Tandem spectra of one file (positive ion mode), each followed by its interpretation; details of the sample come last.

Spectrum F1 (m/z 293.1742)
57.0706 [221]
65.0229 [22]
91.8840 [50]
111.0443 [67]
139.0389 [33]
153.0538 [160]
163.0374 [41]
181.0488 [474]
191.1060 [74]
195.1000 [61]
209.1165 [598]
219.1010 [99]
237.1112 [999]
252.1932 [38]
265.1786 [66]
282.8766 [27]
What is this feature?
Ion C17H25O4+, likely [M+H]+ of C17H24O4; structure open. (p = 0.82). Retention time: 75.4 min.
Fragment ions: 57.0706 C4H9+; 111.0443 C6H7O2+ (loss of C11H18O2); 153.0538 C8H9O3+ (loss of C9H16O); 181.0488 C9H9O4+ (loss of C8H16); 191.1060 C12H15O2+ (loss of C5H10O2); 195.1000 C11H15O3+ (loss of C6H10O); 209.1165 C12H17O3+ (loss of C5H8O); 219.1010 C13H15O3+ (loss of C4H10O); 237.1112 C13H17O4+ (loss of C4H8); 265.1786 C16H25O3+ (loss of CO)

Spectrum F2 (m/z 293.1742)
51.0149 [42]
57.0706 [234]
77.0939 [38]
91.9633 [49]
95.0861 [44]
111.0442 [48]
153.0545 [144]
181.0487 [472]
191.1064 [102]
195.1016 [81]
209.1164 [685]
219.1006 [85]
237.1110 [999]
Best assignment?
Ion C17H25O4+, likely [M+H]+ of C17H24O4; structure open. This scan alone may not settle the call. (p = 0.78). Retention time: 75.5 min.
Fragment ions: 57.0706 C4H9+; 95.0861 C7H11+ (loss of C10H14O4); 111.0442 C6H7O2+ (loss of C11H18O2); 153.0545 C8H9O3+ (loss of C9H16O); 181.0487 C9H9O4+ (loss of C8H16); 191.1064 C12H15O2+ (loss of C5H10O2); 195.1016 C11H15O3+ (loss of C6H10O); 209.1164 C12H17O3+ (loss of C5H8O); 219.1006 C13H15O3+ (loss of C4H10O); 237.1110 C13H17O4+ (loss of C4H8)

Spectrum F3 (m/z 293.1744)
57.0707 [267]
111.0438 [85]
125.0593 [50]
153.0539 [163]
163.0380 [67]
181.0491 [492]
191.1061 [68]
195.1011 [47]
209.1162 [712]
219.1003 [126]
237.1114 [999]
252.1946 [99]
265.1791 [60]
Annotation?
Ion C17H25O4+, likely [M+H]+ of C17H24O4; structure open. (p = 0.82). Retention time: 75.5 min.
Fragment ions: 57.0707 C4H9+; 111.0438 C6H7O2+ (loss of C11H18O2); 125.0593 C7H9O2+ (loss of C10H16O2); 153.0539 C8H9O3+ (loss of C9H16O); 163.0380 C9H7O3+ (loss of C8H18O); 181.0491 C9H9O4+ (loss of C8H16); 191.1061 C12H15O2+ (loss of C5H10O2); 195.1011 C11H15O3+ (loss of C6H10O); 209.1162 C12H17O3+ (loss of C5H8O); 219.1003 C13H15O3+ (loss of C4H10O); 237.1114 C13H17O4+ (loss of C4H8); 265.1791 C16H25O3+ (loss of CO)

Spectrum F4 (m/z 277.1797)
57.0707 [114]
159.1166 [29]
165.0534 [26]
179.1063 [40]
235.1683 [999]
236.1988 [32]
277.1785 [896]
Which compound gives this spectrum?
Tentatively (2,6-ditert-butyl-4-formylphenyl) acetate, CC(=O)Oc1c(C(C)(C)C)cc(C=O)cc1C(C)(C)C or a related isomer (C17H24O3, [M+H]+). (p = 0.50). Retention time: 75.3 min.
Fragment ions: 57.0707 C4H9+; 179.1063 C11H15O2+ (loss of C6H10O); 235.1683 C15H23O2+ (loss of C2H2O); 277.1785 precursor
Ranked candidates for C17H24O3 [M+H]+: (2,6-ditert-butyl-4-formylphenyl) acetate, CC(=O)Oc1c(C(C)(C)C)cc(C=O)cc1C(C)(C)C, p=33%; (2,4-ditert-butyl-6-formylphenyl) acetate, CC(=O)Oc1c(C=O)cc(C(C)(C)C)cc1C(C)(C)C, p=5%; (3,6-ditert-butyl-2-formylphenyl) acetate, CC(=O)Oc1c(C(C)(C)C)ccc(C(C)(C)C)c1C=O, p=3%; CC(=O)OC=C1C=C(C(C)(C)C)C(=O)C(C(C)(C)C)=C1, p=3%; not listed, p=56%

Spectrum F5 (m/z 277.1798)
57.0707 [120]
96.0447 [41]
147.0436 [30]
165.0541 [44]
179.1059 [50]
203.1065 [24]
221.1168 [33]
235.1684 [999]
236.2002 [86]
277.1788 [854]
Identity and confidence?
Ion C17H25O3+, likely [M+H]+ of C17H24O3; structure open. (p = 0.71). Retention time: 75.4 min.
Fragment ions: 57.0707 C4H9+; 165.0541 C9H9O3+ (loss of C8H16); 179.1059 C11H15O2+ (loss of C6H10O); 235.1684 C15H23O2+ (loss of C2H2O); 277.1788 precursor
Ranked candidates for C17H24O3 [M+H]+: (3,6-ditert-butyl-2-formylphenyl) acetate, CC(=O)Oc1c(C(C)(C)C)ccc(C(C)(C)C)c1C=O, p=9%; (2,6-ditert-butyl-4-formylphenyl) acetate, CC(=O)Oc1c(C(C)(C)C)cc(C=O)cc1C(C)(C)C, p=4%; CC(=O)OC=C1C=C(C(C)(C)C)C(=O)C(C(C)(C)C)=C1, p=3%; not listed, p=84%

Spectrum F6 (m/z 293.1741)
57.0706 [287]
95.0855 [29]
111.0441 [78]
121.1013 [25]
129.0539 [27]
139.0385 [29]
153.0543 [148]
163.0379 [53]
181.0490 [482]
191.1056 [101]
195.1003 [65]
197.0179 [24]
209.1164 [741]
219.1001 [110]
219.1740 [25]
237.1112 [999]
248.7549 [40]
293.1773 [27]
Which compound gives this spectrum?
Ion C17H25O4+, likely [M+H]+ of C17H24O4; structure open. (p = 0.82). Retention time: 75.4 min.
Fragment ions: 57.0706 C4H9+; 111.0441 C6H7O2+ (loss of C11H18O2); 153.0543 C8H9O3+ (loss of C9H16O); 163.0379 C9H7O3+ (loss of C8H18O); 181.0490 C9H9O4+ (loss of C8H16); 191.1056 C12H15O2+ (loss of C5H10O2); 195.1003 C11H15O3+ (loss of C6H10O); 209.1164 C12H17O3+ (loss of C5H8O); 219.1001 C13H15O3+ (loss of C4H10O); 237.1112 C13H17O4+ (loss of C4H8); 293.1773 precursor

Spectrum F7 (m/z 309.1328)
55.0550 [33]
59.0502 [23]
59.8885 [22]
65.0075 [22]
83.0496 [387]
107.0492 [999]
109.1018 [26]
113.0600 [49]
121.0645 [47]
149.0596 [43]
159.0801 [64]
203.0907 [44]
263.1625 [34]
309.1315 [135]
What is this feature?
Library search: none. Candidate ion formulas, none certain: C16H21O6+ 0.85. The first would be C16H20O6 as [M+H]+. Under C16H21O6+: main product ions: 203.0907 C9H15O5+, 159.0801 C11H11O+, 149.0596 C9H9O2+, 121.0645 C8H9O+, 113.0600 C6H9O2+, 107.0492 C7H7O+, 83.0496 C5H7O+. Retention time: 75.4 min.

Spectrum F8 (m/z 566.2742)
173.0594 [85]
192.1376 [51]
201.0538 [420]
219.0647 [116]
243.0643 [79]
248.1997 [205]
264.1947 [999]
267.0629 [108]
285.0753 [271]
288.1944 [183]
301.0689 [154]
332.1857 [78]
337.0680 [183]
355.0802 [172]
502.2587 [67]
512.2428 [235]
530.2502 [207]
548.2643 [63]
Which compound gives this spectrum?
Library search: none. Candidate ion formulas, none certain: C32H40NO8+ 0.62. The first would be C32H39NO8 as [M+H]+. Under C32H40NO8+: fragment formulas: 548.2643 C32H38NO7+, 530.2502 C32H36NO6+, 512.2428 C32H34NO5+, 502.2587 C31H36NO5+, 355.0802 C19H15O7+, 337.0680 C19H13O6+, 332.1857 C19H26NO4+, 301.0689 C16H13O6+, 288.1944 C18H26NO2+, 285.0753 C16H13O5+, 267.0629 C16H11O4+, 264.1947 C16H26NO2+, 248.1997 C16H26NO+, 243.0643 C14H11O4+, 219.0647 C12H11O4+, 201.0538 C12H9O3+, 192.1376 C12H18NO+, 173.0594 C11H9O2+. Losses from the precursor: 2 H2O to 530.2502, 3 H2O to 512.2428. Retention time: 75.4 min.

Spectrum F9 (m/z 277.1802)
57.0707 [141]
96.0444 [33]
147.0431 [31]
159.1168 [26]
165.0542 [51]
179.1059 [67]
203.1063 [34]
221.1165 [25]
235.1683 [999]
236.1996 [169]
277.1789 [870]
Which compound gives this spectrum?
Ion C17H25O3+, likely [M+H]+ of C17H24O3; structure open. (p = 0.71). Retention time: 75.5 min.
Fragment ions: 57.0707 C4H9+; 165.0542 C9H9O3+ (loss of C8H16); 179.1059 C11H15O2+ (loss of C6H10O); 235.1683 C15H23O2+ (loss of C2H2O); 277.1789 precursor
Ranked candidates for C17H24O3 [M+H]+: (3,6-ditert-butyl-2-formylphenyl) acetate, CC(=O)Oc1c(C(C)(C)C)ccc(C(C)(C)C)c1C=O, p=9%; (2,6-ditert-butyl-4-formylphenyl) acetate, CC(=O)Oc1c(C(C)(C)C)cc(C=O)cc1C(C)(C)C, p=4%; CC(=O)OC=C1C=C(C(C)(C)C)C(=O)C(C(C)(C)C)=C1, p=3%; not listed, p=84%

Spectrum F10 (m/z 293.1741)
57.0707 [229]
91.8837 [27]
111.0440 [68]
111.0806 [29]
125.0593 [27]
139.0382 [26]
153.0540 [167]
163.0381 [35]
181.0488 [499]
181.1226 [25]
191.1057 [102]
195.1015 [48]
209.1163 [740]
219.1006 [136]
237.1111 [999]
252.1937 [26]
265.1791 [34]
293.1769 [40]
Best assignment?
Ion C17H25O4+, likely [M+H]+ of C17H24O4; structure open. (p = 0.83). Retention time: 75.3 min.
Fragment ions: 57.0707 C4H9+; 111.0440 C6H7O2+ (loss of C11H18O2); 153.0540 C8H9O3+ (loss of C9H16O); 181.0488 C9H9O4+ (loss of C8H16); 191.1057 C12H15O2+ (loss of C5H10O2); 195.1015 C11H15O3+ (loss of C6H10O); 209.1163 C12H17O3+ (loss of C5H8O); 219.1006 C13H15O3+ (loss of C4H10O); 237.1111 C13H17O4+ (loss of C4H8); 293.1769 precursor

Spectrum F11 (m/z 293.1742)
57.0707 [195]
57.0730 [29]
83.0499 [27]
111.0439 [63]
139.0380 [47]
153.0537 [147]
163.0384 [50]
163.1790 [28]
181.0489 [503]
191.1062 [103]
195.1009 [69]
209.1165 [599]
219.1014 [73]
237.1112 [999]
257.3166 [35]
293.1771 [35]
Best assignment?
Ion C17H25O4+, likely [M+H]+ of C17H24O4; structure open. (p = 0.83). Retention time: 75.4 min.
Fragment ions: 57.0707 C4H9+; 111.0439 C6H7O2+ (loss of C11H18O2); 139.0380 C7H7O3+ (loss of C10H18O); 153.0537 C8H9O3+ (loss of C9H16O); 163.0384 C9H7O3+ (loss of C8H18O); 181.0489 C9H9O4+ (loss of C8H16); 191.1062 C12H15O2+ (loss of C5H10O2); 195.1009 C11H15O3+ (loss of C6H10O); 209.1165 C12H17O3+ (loss of C5H8O); 219.1014 C13H15O3+ (loss of C4H10O); 237.1112 C13H17O4+ (loss of C4H8); 293.1771 precursor

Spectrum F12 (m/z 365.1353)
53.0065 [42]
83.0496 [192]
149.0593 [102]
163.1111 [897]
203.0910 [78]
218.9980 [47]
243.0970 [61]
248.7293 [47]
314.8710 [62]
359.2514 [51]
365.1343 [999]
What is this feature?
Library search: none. Candidate ion formulas, none certain: C15H26O8P+ 0.41; C17H21N2O7+ 0.10; C20H22NaO5+ 0.10. Small ions: 83.0496 C5H7O+. Retention time: 75.3 min.

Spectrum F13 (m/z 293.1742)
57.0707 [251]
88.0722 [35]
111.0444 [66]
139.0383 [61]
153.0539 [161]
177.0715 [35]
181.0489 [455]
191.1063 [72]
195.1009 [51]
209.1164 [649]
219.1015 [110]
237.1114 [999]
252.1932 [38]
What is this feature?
Ion C17H25O4+, likely [M+H]+ of C17H24O4; structure open. This scan alone may not settle the call. (p = 0.78). Retention time: 75.4 min.
Fragment ions: 57.0707 C4H9+; 111.0444 C6H7O2+ (loss of C11H18O2); 139.0383 C7H7O3+ (loss of C10H18O); 153.0539 C8H9O3+ (loss of C9H16O); 181.0489 C9H9O4+ (loss of C8H16); 191.1063 C12H15O2+ (loss of C5H10O2); 195.1009 C11H15O3+ (loss of C6H10O); 209.1164 C12H17O3+ (loss of C5H8O); 219.1015 C13H15O3+ (loss of C4H10O); 237.1114 C13H17O4+ (loss of C4H8)

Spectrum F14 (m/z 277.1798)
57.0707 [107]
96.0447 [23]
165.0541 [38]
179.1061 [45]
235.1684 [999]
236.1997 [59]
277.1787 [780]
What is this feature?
Tentatively (2,6-ditert-butyl-4-formylphenyl) acetate, CC(=O)Oc1c(C(C)(C)C)cc(C=O)cc1C(C)(C)C or a related isomer (C17H24O3, [M+H]+). (p = 0.50). Retention time: 75.4 min.
Fragment ions: 57.0707 C4H9+; 179.1061 C11H15O2+ (loss of C6H10O); 235.1684 C15H23O2+ (loss of C2H2O); 277.1787 precursor
Ranked candidates for C17H24O3 [M+H]+: (2,6-ditert-butyl-4-formylphenyl) acetate, CC(=O)Oc1c(C(C)(C)C)cc(C=O)cc1C(C)(C)C, p=33%; (2,4-ditert-butyl-6-formylphenyl) acetate, CC(=O)Oc1c(C=O)cc(C(C)(C)C)cc1C(C)(C)C, p=5%; (3,6-ditert-butyl-2-formylphenyl) acetate, CC(=O)Oc1c(C(C)(C)C)ccc(C(C)(C)C)c1C=O, p=3%; CC(=O)OC=C1C=C(C(C)(C)C)C(=O)C(C(C)(C)C)=C1, p=3%; not listed, p=56%

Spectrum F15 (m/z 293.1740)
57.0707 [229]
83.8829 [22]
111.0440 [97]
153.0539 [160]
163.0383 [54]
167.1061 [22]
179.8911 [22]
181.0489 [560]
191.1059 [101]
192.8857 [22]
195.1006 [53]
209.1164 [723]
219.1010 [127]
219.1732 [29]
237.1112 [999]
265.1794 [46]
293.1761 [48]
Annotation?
Ion C17H25O4+, likely [M+H]+ of C17H24O4; structure open. (p = 0.82). Retention time: 75.3 min.
Fragment ions: 57.0707 C4H9+; 111.0440 C6H7O2+ (loss of C11H18O2); 153.0539 C8H9O3+ (loss of C9H16O); 163.0383 C9H7O3+ (loss of C8H18O); 181.0489 C9H9O4+ (loss of C8H16); 191.1059 C12H15O2+ (loss of C5H10O2); 195.1006 C11H15O3+ (loss of C6H10O); 209.1164 C12H17O3+ (loss of C5H8O); 219.1010 C13H15O3+ (loss of C4H10O); 237.1112 C13H17O4+ (loss of C4H8); 265.1794 C16H25O3+ (loss of CO); 293.1761 precursor

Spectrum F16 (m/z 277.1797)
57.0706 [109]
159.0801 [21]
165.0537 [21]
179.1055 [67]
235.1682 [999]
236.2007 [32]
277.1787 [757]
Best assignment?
Tentatively (2,6-ditert-butyl-4-formylphenyl) acetate, CC(=O)Oc1c(C(C)(C)C)cc(C=O)cc1C(C)(C)C or a related isomer (C17H24O3, [M+H]+). (p = 0.50). Retention time: 75.3 min.
Fragment ions: 57.0706 C4H9+; 179.1055 C11H15O2+ (loss of C6H10O); 235.1682 C15H23O2+ (loss of C2H2O); 277.1787 precursor
Ranked candidates for C17H24O3 [M+H]+: (2,6-ditert-butyl-4-formylphenyl) acetate, CC(=O)Oc1c(C(C)(C)C)cc(C=O)cc1C(C)(C)C, p=33%; (2,4-ditert-butyl-6-formylphenyl) acetate, CC(=O)Oc1c(C=O)cc(C(C)(C)C)cc1C(C)(C)C, p=5%; (3,6-ditert-butyl-2-formylphenyl) acetate, CC(=O)Oc1c(C(C)(C)C)ccc(C(C)(C)C)c1C=O, p=3%; CC(=O)OC=C1C=C(C(C)(C)C)C(=O)C(C(C)(C)C)=C1, p=3%; not listed, p=56%

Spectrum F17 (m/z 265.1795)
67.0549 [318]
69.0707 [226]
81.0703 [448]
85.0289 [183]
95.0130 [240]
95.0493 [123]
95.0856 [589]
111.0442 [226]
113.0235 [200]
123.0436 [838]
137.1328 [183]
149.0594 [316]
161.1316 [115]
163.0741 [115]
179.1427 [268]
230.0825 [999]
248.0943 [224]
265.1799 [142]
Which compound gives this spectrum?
Composition C16H25O3+; not identified further. (p = 0.99). Retention time: 75.4 min.
Fragment ions: 67.0549 C5H7+ (loss of C11H18O3); 69.0707 C5H9+ (loss of C11H16O3); 81.0703 C6H9+ (loss of C10H16O3); 85.0289 C4H5O2+ (loss of C12H20O); 95.0130 C5H3O2+ (loss of C11H22O); 95.0493 C6H7O+ (loss of C10H18O2); 95.0856 C7H11+ (loss of C9H14O3); 111.0442 C6H7O2+ (loss of C10H18O); 113.0235 C5H5O3+ (loss of C11H20); 123.0436 C7H7O2+ (loss of C9H18O); 137.1328 C10H17+ (loss of C6H8O3); 149.0594 C9H9O2+ (loss of C7H16O); 161.1316 C12H17+ (loss of C4H8O3); 163.0741 C10H11O2+ (loss of C6H14O); 179.1427 C12H19O+ (loss of C4H6O2); 265.1799 precursor

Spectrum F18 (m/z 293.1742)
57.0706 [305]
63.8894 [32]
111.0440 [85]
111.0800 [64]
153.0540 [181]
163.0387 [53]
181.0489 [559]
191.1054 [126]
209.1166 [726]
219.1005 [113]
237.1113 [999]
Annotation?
Ion C17H25O4+, likely [M+H]+ of C17H24O4; structure open. This scan alone may not settle the call. (p = 0.77). Retention time: 75.4 min.
Fragment ions: 57.0706 C4H9+; 111.0440 C6H7O2+ (loss of C11H18O2); 111.0800 C7H11O+ (loss of C10H14O3); 153.0540 C8H9O3+ (loss of C9H16O); 163.0387 C9H7O3+ (loss of C8H18O); 181.0489 C9H9O4+ (loss of C8H16); 191.1054 C12H15O2+ (loss of C5H10O2); 209.1166 C12H17O3+ (loss of C5H8O); 219.1005 C13H15O3+ (loss of C4H10O); 237.1113 C13H17O4+ (loss of C4H8)

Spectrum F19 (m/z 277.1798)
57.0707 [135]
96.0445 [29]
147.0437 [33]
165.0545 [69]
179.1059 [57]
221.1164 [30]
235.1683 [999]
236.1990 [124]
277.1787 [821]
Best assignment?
Ion C17H25O3+, likely [M+H]+ of C17H24O3; structure open. (p = 0.79). Retention time: 75.4 min.
Fragment ions: 57.0707 C4H9+; 165.0545 C9H9O3+ (loss of C8H16); 179.1059 C11H15O2+ (loss of C6H10O); 235.1683 C15H23O2+ (loss of C2H2O); 277.1787 precursor
Ranked candidates for C17H24O3 [M+H]+: (2,6-ditert-butyl-4-formylphenyl) acetate, CC(=O)Oc1c(C(C)(C)C)cc(C=O)cc1C(C)(C)C, p=33%; (2,4-ditert-butyl-6-formylphenyl) acetate, CC(=O)Oc1c(C=O)cc(C(C)(C)C)cc1C(C)(C)C, p=5%; (3,6-ditert-butyl-2-formylphenyl) acetate, CC(=O)Oc1c(C(C)(C)C)ccc(C(C)(C)C)c1C=O, p=3%; CC(=O)OC=C1C=C(C(C)(C)C)C(=O)C(C(C)(C)C)=C1, p=3%; not listed, p=56%

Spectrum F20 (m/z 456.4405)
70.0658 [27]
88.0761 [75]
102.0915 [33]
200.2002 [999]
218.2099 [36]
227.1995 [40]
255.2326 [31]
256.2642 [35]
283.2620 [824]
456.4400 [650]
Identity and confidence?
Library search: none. Candidate ion formulas, none certain: C28H58NO3+ 0.90. The first would be C28H57NO3 as [M+H]+. Under C28H58NO3+: assigned ions: 283.2620 C18H35O2+, 227.1995 C14H27O2+, 200.2002 C12H26NO+, 88.0761 C4H10NO+. Retention time: 75.5 min.

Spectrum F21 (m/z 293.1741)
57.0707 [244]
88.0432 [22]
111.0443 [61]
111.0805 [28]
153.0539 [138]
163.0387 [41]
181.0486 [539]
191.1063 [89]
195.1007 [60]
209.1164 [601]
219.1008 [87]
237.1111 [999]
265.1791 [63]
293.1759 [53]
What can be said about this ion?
Ion C17H25O4+, likely [M+H]+ of C17H24O4; structure open. (p = 0.83). Retention time: 75.3 min.
Fragment ions: 57.0707 C4H9+; 111.0443 C6H7O2+ (loss of C11H18O2); 153.0539 C8H9O3+ (loss of C9H16O); 163.0387 C9H7O3+ (loss of C8H18O); 181.0486 C9H9O4+ (loss of C8H16); 191.1063 C12H15O2+ (loss of C5H10O2); 195.1007 C11H15O3+ (loss of C6H10O); 209.1164 C12H17O3+ (loss of C5H8O); 219.1008 C13H15O3+ (loss of C4H10O); 237.1111 C13H17O4+ (loss of C4H8); 265.1791 C16H25O3+ (loss of CO); 293.1759 precursor

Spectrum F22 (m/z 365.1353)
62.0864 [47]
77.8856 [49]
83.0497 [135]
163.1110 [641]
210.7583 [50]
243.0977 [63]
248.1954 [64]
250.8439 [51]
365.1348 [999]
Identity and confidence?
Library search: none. Candidate ion formulas, none certain: C17H21N2O7+ 0.09. Small ions: 83.0497 C5H7O+. Retention time: 75.3 min.

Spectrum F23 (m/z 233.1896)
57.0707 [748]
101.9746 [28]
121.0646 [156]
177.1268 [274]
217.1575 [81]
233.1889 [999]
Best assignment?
Ion C16H25O+, likely [M+H]+ of C16H24O; structure open. (p = 0.85). Retention time: 75.3 min.
Fragment ions: 57.0707 C4H9+ (loss of C12H16O); 121.0646 C8H9O+ (loss of C8H16); 177.1268 C12H17O+ (loss of C4H8); 217.1575 C15H21O+ (loss of CH4); 233.1889 precursor
Ranked candidates for C16H24O [M+H]+: 1-(3,5-ditert-butylphenyl)ethanone, CC(=O)c1cc(C(C)(C)C)cc(C(C)(C)C)c1, p=10%; 2,6-ditert-butyl-4-ethenylphenol, C=Cc1cc(C(C)(C)C)c(O)c(C(C)(C)C)c1, p=8%; not listed, p=82%

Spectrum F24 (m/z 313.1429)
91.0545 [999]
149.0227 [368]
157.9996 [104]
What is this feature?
[M+H]+ of C19H20O4; probably Benzyl butyl phthalate, CCCCOC(=O)c1ccccc1C(=O)OCc1ccccc1 or a near isomer. Likely class: Benzene and substituted derivatives. (p = 0.90). Retention time: 75.4 min.
Fragment ions: 91.0545 C7H7+; 149.0227 C8H5O3+ (loss of C11H16O)
Ranked candidates for C19H20O4 [M+H]+: Benzyl butyl phthalate, CCCCOC(=O)c1ccccc1C(=O)OCc1ccccc1, p=40%; not listed, p=60%

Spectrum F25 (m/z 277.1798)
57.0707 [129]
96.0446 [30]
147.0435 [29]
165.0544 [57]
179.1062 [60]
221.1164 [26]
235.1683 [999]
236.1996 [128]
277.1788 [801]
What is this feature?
Tentatively (2,6-ditert-butyl-4-formylphenyl) acetate, CC(=O)Oc1c(C(C)(C)C)cc(C=O)cc1C(C)(C)C or a related isomer (C17H24O3, [M+H]+). (p = 0.50). Retention time: 75.5 min.
Fragment ions: 57.0707 C4H9+; 165.0544 C9H9O3+ (loss of C8H16); 179.1062 C11H15O2+ (loss of C6H10O); 235.1683 C15H23O2+ (loss of C2H2O); 277.1788 precursor
Ranked candidates for C17H24O3 [M+H]+: (2,6-ditert-butyl-4-formylphenyl) acetate, CC(=O)Oc1c(C(C)(C)C)cc(C=O)cc1C(C)(C)C, p=33%; (2,4-ditert-butyl-6-formylphenyl) acetate, CC(=O)Oc1c(C=O)cc(C(C)(C)C)cc1C(C)(C)C, p=5%; (3,6-ditert-butyl-2-formylphenyl) acetate, CC(=O)Oc1c(C(C)(C)C)ccc(C(C)(C)C)c1C=O, p=3%; CC(=O)OC=C1C=C(C(C)(C)C)C(=O)C(C(C)(C)C)=C1, p=3%; not listed, p=56%

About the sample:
Source: Streptomyces coelicolor
Acquired on: Diones UltiMate 3000
Preparation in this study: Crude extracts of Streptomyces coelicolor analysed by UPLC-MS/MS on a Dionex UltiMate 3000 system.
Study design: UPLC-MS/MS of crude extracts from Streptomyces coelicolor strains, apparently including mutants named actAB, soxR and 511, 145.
Dataset: Streptomyces data August 2019
